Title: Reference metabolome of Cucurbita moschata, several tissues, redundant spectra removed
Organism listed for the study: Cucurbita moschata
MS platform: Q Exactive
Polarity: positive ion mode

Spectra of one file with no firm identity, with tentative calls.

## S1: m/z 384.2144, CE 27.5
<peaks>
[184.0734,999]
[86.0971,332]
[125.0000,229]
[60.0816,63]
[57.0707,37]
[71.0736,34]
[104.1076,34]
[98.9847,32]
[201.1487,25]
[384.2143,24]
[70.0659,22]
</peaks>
Tentatively the lipid LPC 8:0 (C16H34NO7P, [M+H]+).
Peak formulas, by exact mass: 384.2143: precursor; 184.0734: C5H15NO4P+; 125.0000: C2H6O4P+; 86.0971: C5H12N+; 60.0816: C3H10N+

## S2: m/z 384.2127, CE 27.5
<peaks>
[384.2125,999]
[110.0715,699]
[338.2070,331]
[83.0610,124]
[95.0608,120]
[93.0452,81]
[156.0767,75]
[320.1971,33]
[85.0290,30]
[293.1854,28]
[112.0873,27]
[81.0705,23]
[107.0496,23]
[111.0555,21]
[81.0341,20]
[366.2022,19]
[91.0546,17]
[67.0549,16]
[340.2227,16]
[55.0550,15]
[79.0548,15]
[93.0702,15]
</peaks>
Ion C18H30N3O6+, likely [M+H]+ of C18H29N3O6; structure open.
Possible structures for C18H29N3O6 [M+H]+ (probability): O=C(O)CCCCCCCCCC(O)C(=O)NC(Cc1cnc[nH]1)C(=O)O (in silico) (12%); O=C(CCCCCCCC(=O)OCCCO)NC(Cc1c[nH]cn1)C(=O)O (in silico) (3%); something else (85%)
Peak formulas, by exact mass: 384.2125: precursor; 320.1971: C17H26N3O3+ loss of CH2O2 + H2O; 156.0767: C6H10N3O2+; 110.0715: C5H8N3+; 95.0608: C5H7N2+; 93.0452: C5H5N2+; 85.0290: C4H5O2+; 83.0610: C4H7N2+

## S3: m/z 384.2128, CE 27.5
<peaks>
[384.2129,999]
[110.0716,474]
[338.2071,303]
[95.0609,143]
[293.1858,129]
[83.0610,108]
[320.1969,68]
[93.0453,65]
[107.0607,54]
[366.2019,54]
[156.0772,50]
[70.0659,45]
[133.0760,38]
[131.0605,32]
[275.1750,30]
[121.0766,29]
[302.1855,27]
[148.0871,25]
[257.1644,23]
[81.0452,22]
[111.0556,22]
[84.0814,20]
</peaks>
Ion C18H30N3O6+, likely [M+H]+ of C18H29N3O6; structure open.
Possible structures for C18H29N3O6 [M+H]+ (probability): O=C(O)CCCCCCCCCC(O)C(=O)NC(Cc1cnc[nH]1)C(=O)O (in silico) (12%); O=C(CCCCCCCC(=O)OCCCO)NC(Cc1c[nH]cn1)C(=O)O (in silico) (3%); something else (85%)
Peak formulas, by exact mass: 384.2129: precursor; 320.1969: C17H26N3O3+ loss of CH2O2 + H2O; 156.0772: C6H10N3O2+; 148.0871: C8H10N3+; 133.0760: C8H9N2+; 131.0605: C8H7N2+; 121.0766: C7H9N2+; 111.0556: C5H7N2O+; 110.0716: C5H8N3+; 107.0607: C6H7N2+; 95.0609: C5H7N2+; 93.0453: C5H5N2+; 84.0814: C5H10N+; 83.0610: C4H7N2+; 81.0452: C4H5N2+; 70.0659: C4H8N+

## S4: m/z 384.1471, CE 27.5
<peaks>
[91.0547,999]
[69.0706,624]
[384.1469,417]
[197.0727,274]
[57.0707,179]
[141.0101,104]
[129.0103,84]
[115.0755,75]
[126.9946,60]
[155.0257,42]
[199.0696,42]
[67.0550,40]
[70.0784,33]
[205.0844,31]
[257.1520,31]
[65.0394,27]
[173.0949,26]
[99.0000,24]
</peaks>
By mass alone: 115.0755 C6H11O2+, 91.0547 C7H7+. Often a marker: 91.0547 (benzyl or tropylium); isomers are possible.

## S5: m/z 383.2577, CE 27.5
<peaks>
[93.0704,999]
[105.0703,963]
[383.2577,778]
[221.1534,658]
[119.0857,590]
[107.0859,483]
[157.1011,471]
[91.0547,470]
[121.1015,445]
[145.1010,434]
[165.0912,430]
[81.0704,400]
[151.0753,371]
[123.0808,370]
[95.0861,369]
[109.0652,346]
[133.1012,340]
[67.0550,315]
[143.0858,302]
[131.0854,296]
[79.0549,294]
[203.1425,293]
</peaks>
Ion C25H35O3+, likely [M+H]+ of C25H34O3; structure open. Class: Prenol lipids.
Possible structures for C25H34O3 [M+H]+ (probability): 5,6-epoxy-3-hydroxy-5,6-dihydro-12'-apo-beta-caroten-12'-al, CC(C=O)=CC=CC=C(C)C=CC=C(C)C=CC12OC1(C)CC(O)CC2(C)C (25%); CC(C=O)=CC=CC=C(C)C=CC=C(C)C=C=C1C(C)(C)CC(O)CC1(C)O (4%); CC(C=CC=C(C)C=CC1=C(C)C(=O)C(O)CC1(C)C)=CC=CC=C(C)CO (in silico) (3%); something else (68%)
Peak formulas, by exact mass: 383.2577: precursor; 221.1534: C14H21O2+; 165.0912: C10H13O2+; 157.1011: C12H13+; 151.0753: C9H11O2+; 145.1010: C11H13+; 143.0858: C11H11+; 133.1012: C10H13+; 131.0854: C10H11+; 123.0808: C8H11O+; 121.1015: C9H13+; 119.0857: C9H11+; 109.0652: C7H9O+; 107.0859: C8H11+; 105.0703: C8H9+; 95.0861: C7H11+; 93.0704: C7H9+; 91.0547: C7H7+; 81.0704: C6H9+; 79.0549: C6H7+; 67.0550: C5H7+

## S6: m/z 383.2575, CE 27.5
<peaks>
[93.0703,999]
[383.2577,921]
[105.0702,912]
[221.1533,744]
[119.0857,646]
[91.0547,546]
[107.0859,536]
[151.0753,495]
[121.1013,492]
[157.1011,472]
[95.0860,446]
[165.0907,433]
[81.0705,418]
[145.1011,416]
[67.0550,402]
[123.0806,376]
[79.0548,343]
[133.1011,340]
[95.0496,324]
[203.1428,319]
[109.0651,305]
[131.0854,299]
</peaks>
Ion C25H35O3+, likely [M+H]+ of C25H34O3; structure open. Class: Prenol lipids.
Possible structures for C25H34O3 [M+H]+ (probability): 5,6-epoxy-3-hydroxy-5,6-dihydro-12'-apo-beta-caroten-12'-al, CC(C=O)=CC=CC=C(C)C=CC=C(C)C=CC12OC1(C)CC(O)CC2(C)C (25%); CC(C=O)=CC=CC=C(C)C=CC=C(C)C=C=C1C(C)(C)CC(O)CC1(C)O (4%); CC(C=CC=C(C)C=CC1=C(C)C(=O)C(O)CC1(C)C)=CC=CC=C(C)CO (in silico) (3%); something else (68%)
Peak formulas, by exact mass: 383.2577: precursor; 221.1533: C14H21O2+; 203.1428: C14H19O+; 165.0907: C10H13O2+; 157.1011: C12H13+; 151.0753: C9H11O2+; 145.1011: C11H13+; 133.1011: C10H13+; 131.0854: C10H11+; 123.0806: C8H11O+; 121.1013: C9H13+; 119.0857: C9H11+; 109.0651: C7H9O+; 107.0859: C8H11+; 105.0702: C8H9+; 95.0860: C7H11+; 95.0496: C6H7O+; 93.0703: C7H9+; 91.0547: C7H7+; 81.0705: C6H9+; 79.0548: C6H7+; 67.0550: C5H7+

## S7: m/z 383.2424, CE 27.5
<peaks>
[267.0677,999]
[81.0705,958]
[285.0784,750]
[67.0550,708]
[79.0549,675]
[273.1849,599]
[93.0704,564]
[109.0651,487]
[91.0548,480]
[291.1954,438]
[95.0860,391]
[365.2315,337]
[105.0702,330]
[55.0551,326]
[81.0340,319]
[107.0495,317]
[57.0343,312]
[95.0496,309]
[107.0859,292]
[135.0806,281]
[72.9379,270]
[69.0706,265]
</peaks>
Ion C21H35O6+, likely [M+H]+ of C21H34O6; structure open.
Peak formulas, by exact mass: 291.1954: C18H27O3+ loss of C3H8O3; 273.1849: C18H25O2+; 135.0806: C9H11O+; 109.0651: C7H9O+; 107.0859: C8H11+; 107.0495: C7H7O+; 105.0702: C8H9+; 95.0860: C7H11+; 95.0496: C6H7O+; 93.0704: C7H9+; 91.0548: C7H7+; 81.0705: C6H9+; 81.0340: C5H5O+; 79.0549: C6H7+; 69.0706: C5H9+; 67.0550: C5H7+; 57.0343: C3H5O+; 55.0551: C4H7+

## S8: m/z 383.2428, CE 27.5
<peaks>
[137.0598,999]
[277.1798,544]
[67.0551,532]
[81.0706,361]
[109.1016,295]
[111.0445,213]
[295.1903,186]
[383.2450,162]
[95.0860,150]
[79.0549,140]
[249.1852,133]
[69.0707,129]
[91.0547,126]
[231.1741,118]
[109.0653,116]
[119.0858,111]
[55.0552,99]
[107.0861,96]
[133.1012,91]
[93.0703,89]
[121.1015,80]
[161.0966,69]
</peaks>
Ion C21H35O6+, likely [M+H]+ of C21H34O6; structure open.
Peak formulas, by exact mass: 383.2450: precursor; 295.1903: C17H27O4+ loss of C4H8O2; 277.1798: C17H25O3+; 249.1852: C16H25O2+; 231.1741: C16H23O+; 161.0966: C11H13O+; 137.0598: C8H9O2+; 133.1012: C10H13+; 121.1015: C9H13+; 119.0858: C9H11+; 111.0445: C6H7O2+; 109.1016: C8H13+; 109.0653: C7H9O+; 107.0861: C8H11+; 95.0860: C7H11+; 93.0703: C7H9+; 91.0547: C7H7+; 81.0706: C6H9+; 79.0549: C6H7+; 69.0707: C5H9+; 67.0551: C5H7+; 55.0552: C4H7+

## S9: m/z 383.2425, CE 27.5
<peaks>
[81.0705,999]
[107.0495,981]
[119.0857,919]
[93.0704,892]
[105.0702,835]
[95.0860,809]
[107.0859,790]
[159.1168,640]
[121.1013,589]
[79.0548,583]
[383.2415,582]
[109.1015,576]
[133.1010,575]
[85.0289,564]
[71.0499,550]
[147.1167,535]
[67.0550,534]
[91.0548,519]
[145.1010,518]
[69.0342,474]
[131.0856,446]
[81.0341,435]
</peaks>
Candidate ion formulas, none certain: C21H35O6+ (score 0.89, explains 73%). If C21H35O6+: peaks explained: 159.1168 C12H15+, 147.1167 C11H15+, 145.1010 C11H13+, 133.1010 C10H13+, 131.0856 C10H11+, 121.1013 C9H13+, 119.0857 C9H11+, 109.1015 C8H13+, 107.0859 C8H11+, 107.0495 C7H7O+, 105.0702 C8H9+, 95.0860 C7H11+, 93.0704 C7H9+, 91.0548 C7H7+, 85.0289 C4H5O2+, 81.0705 C6H9+, 81.0341 C5H5O+, 79.0548 C6H7+, 71.0499 C4H7O+, 69.0342 C4H5O+, 67.0550 C5H7+. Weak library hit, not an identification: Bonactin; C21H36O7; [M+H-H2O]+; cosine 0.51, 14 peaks.

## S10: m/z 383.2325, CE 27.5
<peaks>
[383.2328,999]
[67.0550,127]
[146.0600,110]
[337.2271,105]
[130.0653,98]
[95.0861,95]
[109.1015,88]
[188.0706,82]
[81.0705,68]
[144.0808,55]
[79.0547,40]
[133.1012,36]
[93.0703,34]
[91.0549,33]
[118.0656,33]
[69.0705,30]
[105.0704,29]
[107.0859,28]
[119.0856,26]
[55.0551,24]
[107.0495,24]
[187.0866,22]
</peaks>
Ion C23H31N2O3+, likely [M+H]+ of C23H30N2O3; structure open.
Peak formulas, by exact mass: 383.2328: precursor; 188.0706: C11H10NO2+; 187.0866: C11H11N2O+; 146.0600: C9H8NO+; 144.0808: C10H10N+; 133.1012: C10H13+; 130.0653: C9H8N+; 119.0856: C9H11+; 118.0656: C8H8N+; 109.1015: C8H13+; 107.0859: C8H11+; 107.0495: C7H7O+; 105.0704: C8H9+; 95.0861: C7H11+; 93.0703: C7H9+; 91.0549: C7H7+; 81.0705: C6H9+; 79.0547: C6H7+; 69.0705: C5H9+; 67.0550: C5H7+; 55.0551: C4H7+

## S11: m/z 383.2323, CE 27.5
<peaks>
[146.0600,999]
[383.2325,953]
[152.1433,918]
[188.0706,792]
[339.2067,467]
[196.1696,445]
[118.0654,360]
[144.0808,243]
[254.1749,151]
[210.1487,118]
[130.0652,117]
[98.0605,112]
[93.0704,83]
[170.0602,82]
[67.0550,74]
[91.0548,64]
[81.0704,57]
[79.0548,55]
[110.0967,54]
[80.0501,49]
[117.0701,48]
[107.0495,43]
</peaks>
Ion C23H31N2O3+, likely [M+H]+ of C23H30N2O3; structure open.
Peak formulas, by exact mass: 383.2325: precursor; 339.2067: C21H27N2O2+ loss of C2H4O; 254.1749: C14H24NO3+; 210.1487: C12H20NO2+; 196.1696: C12H22NO+; 188.0706: C11H10NO2+; 170.0602: C11H8NO+; 152.1433: C10H18N+; 146.0600: C9H8NO+; 144.0808: C10H10N+; 130.0652: C9H8N+; 118.0654: C8H8N+; 117.0701: C9H9+; 110.0967: C7H12N+; 107.0495: C7H7O+; 98.0605: C5H8NO+; 93.0704: C7H9+; 91.0548: C7H7+; 81.0704: C6H9+; 80.0501: C5H6N+; 79.0548: C6H7+; 67.0550: C5H7+

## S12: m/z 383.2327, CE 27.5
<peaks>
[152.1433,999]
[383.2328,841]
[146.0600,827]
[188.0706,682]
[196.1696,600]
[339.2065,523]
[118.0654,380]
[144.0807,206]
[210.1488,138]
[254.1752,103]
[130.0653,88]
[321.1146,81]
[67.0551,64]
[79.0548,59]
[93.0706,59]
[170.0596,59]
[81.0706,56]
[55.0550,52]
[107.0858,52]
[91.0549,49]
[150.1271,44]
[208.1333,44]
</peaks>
Ion C23H31N2O3+, likely [M+H]+ of C23H30N2O3; structure open.
Peak formulas, by exact mass: 383.2328: precursor; 254.1752: C14H24NO3+; 210.1488: C12H20NO2+; 208.1333: C12H18NO2+; 196.1696: C12H22NO+; 188.0706: C11H10NO2+; 170.0596: C11H8NO+; 152.1433: C10H18N+; 146.0600: C9H8NO+; 144.0807: C10H10N+; 130.0653: C9H8N+; 118.0654: C8H8N+; 107.0858: C8H11+; 93.0706: C7H9+; 91.0549: C7H7+; 81.0706: C6H9+; 79.0548: C6H7+; 67.0551: C5H7+; 55.0550: C4H7+

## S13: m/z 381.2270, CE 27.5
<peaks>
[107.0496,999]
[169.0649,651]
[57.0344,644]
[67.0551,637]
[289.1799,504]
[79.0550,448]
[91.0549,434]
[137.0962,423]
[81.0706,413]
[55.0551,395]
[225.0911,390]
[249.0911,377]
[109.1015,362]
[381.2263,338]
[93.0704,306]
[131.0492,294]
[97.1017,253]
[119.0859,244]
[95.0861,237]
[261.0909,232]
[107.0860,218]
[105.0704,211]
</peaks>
Best ion formula, uncertain: C21H33O6+.
Peak formulas, by exact mass: 381.2263: precursor; 289.1799: C18H25O3+ loss of C3H8O3; 169.0649: C12H9O+; 137.0962: C9H13O+; 131.0492: C9H7O+; 119.0859: C9H11+; 109.1015: C8H13+; 107.0860: C8H11+; 107.0496: C7H7O+; 105.0704: C8H9+; 97.1017: C7H13+; 95.0861: C7H11+; 93.0704: C7H9+; 91.0549: C7H7+; 81.0706: C6H9+; 79.0550: C6H7+; 67.0551: C5H7+; 57.0344: C3H5O+; 55.0551: C4H7+

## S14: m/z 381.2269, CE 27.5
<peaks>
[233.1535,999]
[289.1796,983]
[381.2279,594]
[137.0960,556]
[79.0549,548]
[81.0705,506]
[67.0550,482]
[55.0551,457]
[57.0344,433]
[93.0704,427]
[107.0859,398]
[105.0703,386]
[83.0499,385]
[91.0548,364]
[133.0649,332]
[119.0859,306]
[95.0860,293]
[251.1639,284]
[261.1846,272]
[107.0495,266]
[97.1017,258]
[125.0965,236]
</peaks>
Best ion formula, uncertain: C21H33O6+.
Peak formulas, by exact mass: 381.2279: precursor; 251.1639: C15H23O3+; 233.1535: C15H21O2+; 137.0960: C9H13O+; 133.0649: C9H9O+; 125.0965: C8H13O+; 119.0859: C9H11+; 107.0859: C8H11+; 107.0495: C7H7O+; 105.0703: C8H9+; 97.1017: C7H13+; 95.0860: C7H11+; 93.0704: C7H9+; 91.0548: C7H7+; 83.0499: C5H7O+; 81.0705: C6H9+; 79.0549: C6H7+; 67.0550: C5H7+; 57.0344: C3H5O+; 55.0551: C4H7+

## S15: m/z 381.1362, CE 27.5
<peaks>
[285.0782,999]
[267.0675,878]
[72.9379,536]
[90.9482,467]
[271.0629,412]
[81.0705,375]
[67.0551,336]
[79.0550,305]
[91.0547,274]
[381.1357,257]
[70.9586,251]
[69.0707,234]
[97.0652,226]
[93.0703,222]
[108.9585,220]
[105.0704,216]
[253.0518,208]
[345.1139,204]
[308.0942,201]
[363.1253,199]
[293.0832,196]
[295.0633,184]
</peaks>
By mass alone: 105.0704 C8H9+, 97.0652 C6H9O+, 93.0703 C7H9+, 91.0547 C7H7+, 81.0705 C6H9+, 79.0550 C6H7+. Often a marker: 91.0547 (benzyl or tropylium); isomers are possible.

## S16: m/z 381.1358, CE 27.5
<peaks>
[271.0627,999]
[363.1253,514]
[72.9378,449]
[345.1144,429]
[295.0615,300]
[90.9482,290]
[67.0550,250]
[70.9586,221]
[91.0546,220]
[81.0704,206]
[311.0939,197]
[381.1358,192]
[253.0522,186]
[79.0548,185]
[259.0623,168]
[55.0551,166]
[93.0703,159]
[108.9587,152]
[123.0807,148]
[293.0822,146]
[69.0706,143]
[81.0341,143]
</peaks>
Probably not a sample metabolite as such: iron adduct ion, FeC18H29O5+.

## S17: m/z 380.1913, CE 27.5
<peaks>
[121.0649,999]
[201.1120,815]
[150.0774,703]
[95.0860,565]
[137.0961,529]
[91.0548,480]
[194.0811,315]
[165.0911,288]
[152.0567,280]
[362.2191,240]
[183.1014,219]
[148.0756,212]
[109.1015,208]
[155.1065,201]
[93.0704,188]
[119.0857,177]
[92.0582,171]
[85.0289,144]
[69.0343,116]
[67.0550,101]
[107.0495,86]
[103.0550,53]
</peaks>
By mass alone: 150.0774 C6H8N5+, 148.0756 C9H10NO+, 137.0961 C9H13O+, 121.0649 C8H9O+, 119.0857 C9H11+, 109.1015 C8H13+, 107.0495 C7H7O+, 103.0550 C8H7+, 95.0860 C7H11+, 93.0704 C7H9+, 91.0548 C7H7+, 85.0289 C4H5O2+. Often a marker: 91.0548 (benzyl or tropylium); isomers are possible.

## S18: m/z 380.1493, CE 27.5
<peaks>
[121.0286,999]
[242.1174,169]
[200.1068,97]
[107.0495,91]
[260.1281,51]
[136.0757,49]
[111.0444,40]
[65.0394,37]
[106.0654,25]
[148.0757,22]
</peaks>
Best ion formula, uncertain: C22H22NO5+.
Peak formulas, by exact mass: 260.1281: C15H18NO3+; 242.1174: C15H16NO2+; 200.1068: C13H14NO+; 136.0757: C8H10NO+; 121.0286: C7H5O2+; 111.0444: C6H7O2+; 107.0495: C7H7O+

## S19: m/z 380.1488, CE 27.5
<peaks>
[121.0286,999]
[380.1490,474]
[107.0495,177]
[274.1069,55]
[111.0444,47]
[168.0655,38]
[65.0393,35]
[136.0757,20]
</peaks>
Best ion formula, uncertain: C22H22NO5+.
Peak formulas, by exact mass: 380.1490: precursor; 121.0286: C7H5O2+; 111.0444: C6H7O2+; 107.0495: C7H7O+

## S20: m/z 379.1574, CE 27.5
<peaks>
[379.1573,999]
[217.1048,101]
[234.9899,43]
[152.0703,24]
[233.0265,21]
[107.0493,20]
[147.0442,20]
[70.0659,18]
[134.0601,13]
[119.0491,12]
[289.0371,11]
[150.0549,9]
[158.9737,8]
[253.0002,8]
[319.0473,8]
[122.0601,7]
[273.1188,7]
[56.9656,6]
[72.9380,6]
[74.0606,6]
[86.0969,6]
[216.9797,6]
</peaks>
Losses from the precursor: C6H10O5 to 217.1048. By mass alone: 150.0549 C8H8NO2+, 122.0601 C7H8NO+, 119.0491 C8H7O+, 107.0493 C7H7O+, 86.0969 C5H12N+, 74.0606 C3H8NO+.

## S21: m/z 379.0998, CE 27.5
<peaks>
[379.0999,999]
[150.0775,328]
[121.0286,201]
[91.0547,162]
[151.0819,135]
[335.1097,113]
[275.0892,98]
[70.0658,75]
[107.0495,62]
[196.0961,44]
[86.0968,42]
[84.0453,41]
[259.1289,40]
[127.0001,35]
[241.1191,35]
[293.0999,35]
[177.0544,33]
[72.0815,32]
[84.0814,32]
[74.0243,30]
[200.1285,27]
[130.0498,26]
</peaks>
Losses from the precursor: C3H2O3 to 293.0999. By mass alone: 150.0775 C6H8N5+, 130.0498 C5H8NO3+, 107.0495 C7H7O+, 91.0547 C7H7+, 86.0968 C5H12N+, 84.0814 C5H10N+, 74.0243 C2H4NO2+, 72.0815 C4H10N+, 70.0658 C4H8N+. Often a marker: 91.0547 (benzyl or tropylium), 70.0658 (proline immonium); isomers are possible. Candidate ion formulas, none certain: C14H15N6O7+ (score 0.24, explains 71%).

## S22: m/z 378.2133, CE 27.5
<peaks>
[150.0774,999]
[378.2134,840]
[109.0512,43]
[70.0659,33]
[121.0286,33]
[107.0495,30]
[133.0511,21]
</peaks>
Best ion formula, uncertain: C18H28N5O4+.
Possible structures for C18H27N5O4 [M+H]+ (probability): COC1C(O)C(CO)OC1(C1CCCCC1)n1cnc2c(N)nc(C)nc21 (12%); something else (88%)
Peak formulas, by exact mass: 378.2134: precursor; 109.0512: C4H5N4+
